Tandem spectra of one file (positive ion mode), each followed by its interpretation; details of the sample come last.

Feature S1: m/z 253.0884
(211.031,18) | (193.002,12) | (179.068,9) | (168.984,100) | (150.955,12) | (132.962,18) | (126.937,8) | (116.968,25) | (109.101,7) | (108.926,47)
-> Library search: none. Formula: undetermined. Small ions: 109.101 C8H13+. Observed at 84.9 min.

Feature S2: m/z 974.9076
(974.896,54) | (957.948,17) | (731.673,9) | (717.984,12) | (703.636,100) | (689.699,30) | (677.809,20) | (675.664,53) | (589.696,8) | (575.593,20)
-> Tentative composition C62H120NO6+. Observed at 73.9 min.

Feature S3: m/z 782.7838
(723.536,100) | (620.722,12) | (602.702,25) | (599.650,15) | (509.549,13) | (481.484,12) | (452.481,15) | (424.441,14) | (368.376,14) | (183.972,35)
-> Tentative composition C50H102NO4+. What was isolated is the M+2 isotope of that ion. Observed at 73.4 min.

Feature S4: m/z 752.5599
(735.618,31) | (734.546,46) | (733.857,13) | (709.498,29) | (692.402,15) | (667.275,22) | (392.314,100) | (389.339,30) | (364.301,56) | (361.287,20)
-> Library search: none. Ranked ion formulas (unconfirmed): C43H79NO7P+ (score 0.38, explains 43%). Observed at 81.9 min.

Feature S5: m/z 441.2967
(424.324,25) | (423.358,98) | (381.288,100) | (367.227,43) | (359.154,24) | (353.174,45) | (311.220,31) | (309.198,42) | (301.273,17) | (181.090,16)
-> Tentative composition C26H42NaO4+. Another ion of the same compound would help confirm this. Observed at 88.5 min.

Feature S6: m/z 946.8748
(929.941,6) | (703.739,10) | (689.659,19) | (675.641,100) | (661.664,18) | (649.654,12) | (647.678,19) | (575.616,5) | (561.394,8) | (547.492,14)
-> Tentative composition C60H116NO6+. Observed at 73.3 min.

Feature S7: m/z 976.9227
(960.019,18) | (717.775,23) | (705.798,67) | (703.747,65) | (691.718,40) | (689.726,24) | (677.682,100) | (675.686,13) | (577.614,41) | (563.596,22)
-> Tentative composition C62H122NO6+. Observed at 74.2 min.

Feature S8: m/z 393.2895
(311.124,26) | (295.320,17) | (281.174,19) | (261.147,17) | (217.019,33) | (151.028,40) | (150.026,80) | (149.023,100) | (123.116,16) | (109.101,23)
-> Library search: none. Formula: undetermined. Small ions: 109.101 C8H13+. Observed at 81.1 min.

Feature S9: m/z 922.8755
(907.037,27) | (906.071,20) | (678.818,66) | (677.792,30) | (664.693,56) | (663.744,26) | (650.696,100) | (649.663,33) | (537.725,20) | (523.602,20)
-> Tentative composition C58H116NO6+. Observed at 73.8 min.

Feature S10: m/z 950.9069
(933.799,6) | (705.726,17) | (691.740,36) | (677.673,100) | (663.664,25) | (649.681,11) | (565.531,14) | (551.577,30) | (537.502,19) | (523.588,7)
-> Tentative composition C60H120NO6+. Observed at 74.2 min.

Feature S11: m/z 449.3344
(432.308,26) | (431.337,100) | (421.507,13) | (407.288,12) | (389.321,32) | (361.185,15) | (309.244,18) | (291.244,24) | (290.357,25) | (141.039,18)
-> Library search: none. Formula: undetermined. Mass differences fit NH3 to 432.308, C3H6 to 407.288. Observed at 77.7 min.

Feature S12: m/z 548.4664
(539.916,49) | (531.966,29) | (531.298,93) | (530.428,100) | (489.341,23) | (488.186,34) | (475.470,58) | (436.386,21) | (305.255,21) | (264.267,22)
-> Tentative composition C34H62NO4+. This scan alone may not settle the call. Observed at 89.2 min.

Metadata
Organism: Mus musculus
Instrument: LTQ Orbitrap Velos
Treatment: wild-type West Nile virus
Time: 1 days
Method: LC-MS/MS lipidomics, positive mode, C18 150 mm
Extract: MPLEx chloroform/methanol, lipid phase
Material: brain cortex
Strain: C57BL/6J
Study: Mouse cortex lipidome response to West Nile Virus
